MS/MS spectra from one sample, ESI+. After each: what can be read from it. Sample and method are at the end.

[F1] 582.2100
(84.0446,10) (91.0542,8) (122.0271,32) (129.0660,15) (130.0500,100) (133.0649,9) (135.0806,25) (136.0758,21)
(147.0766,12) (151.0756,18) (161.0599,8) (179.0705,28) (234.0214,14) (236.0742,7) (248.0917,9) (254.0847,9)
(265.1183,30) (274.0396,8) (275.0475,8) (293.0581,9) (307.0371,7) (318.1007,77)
By mass alone: 147.0766 C5H11N2O3+, 130.0500 C5H8NO3+, 129.0660 C5H9N2O2+, 91.0542 C7H7+, 84.0446 C4H6NO+. Retention 1.7 min.

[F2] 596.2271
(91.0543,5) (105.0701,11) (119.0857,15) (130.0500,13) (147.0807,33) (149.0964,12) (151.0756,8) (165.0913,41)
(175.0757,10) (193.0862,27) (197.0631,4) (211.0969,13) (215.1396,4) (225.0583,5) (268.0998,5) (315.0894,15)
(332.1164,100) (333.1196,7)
By mass alone: 149.0964 C10H13O+, 130.0500 C5H8NO3+, 119.0857 C9H11+, 105.0701 C8H9+, 91.0543 C7H7+. Retention 1.7 min.

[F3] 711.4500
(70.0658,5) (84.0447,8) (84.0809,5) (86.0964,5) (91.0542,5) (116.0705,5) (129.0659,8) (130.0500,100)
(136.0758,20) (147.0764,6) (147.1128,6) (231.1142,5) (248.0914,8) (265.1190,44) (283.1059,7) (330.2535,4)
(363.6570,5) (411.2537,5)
By mass alone: 147.1128 C6H15N2O2+, 147.0764 C5H11N2O3+, 130.0500 C5H8NO3+, 129.0659 C5H9N2O2+, 116.0705 C5H10NO2+, 86.0964 C5H12N+, 84.0447 C4H6NO+. Retention 1.7 min.

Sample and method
Organism: Homo sapiens
MS platform: Q Exactive
Method: C18 positive ESI, Q Exactive
Clinical group: healthy
Extract: methanol
Material: urine
Title: Amerindians UrbanizationGradient
